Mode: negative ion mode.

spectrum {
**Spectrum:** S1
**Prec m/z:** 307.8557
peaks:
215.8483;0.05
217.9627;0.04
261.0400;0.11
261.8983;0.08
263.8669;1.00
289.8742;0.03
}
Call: Likely inorganic or metal-containing ion. This scan alone may not settle the call. Confidence 0.78. Observed at 7.4 min. CE 35.

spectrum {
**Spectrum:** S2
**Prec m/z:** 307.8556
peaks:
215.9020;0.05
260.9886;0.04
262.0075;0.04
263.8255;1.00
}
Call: Likely inorganic or metal-containing ion. This scan alone may not settle the call. Confidence 0.78. Observed at 7.4 min. CE 35.

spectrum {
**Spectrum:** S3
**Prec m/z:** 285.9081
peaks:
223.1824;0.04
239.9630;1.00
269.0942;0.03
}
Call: Likely inorganic or metal-containing ion. Confidence 0.65. Observed at 7.4 min. CE 35.

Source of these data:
Listed for the study as a whole: Petroselinum crispum, blank sample
MS platform: LTQ-FT (Thermo Fisher Scientific)
This injection: treatment: cultivation shelf grown; tissue: root; cultivar: Paramount; organism: Petroselinum crispum
Dataset: LC-MS analysis of parsley
Accession: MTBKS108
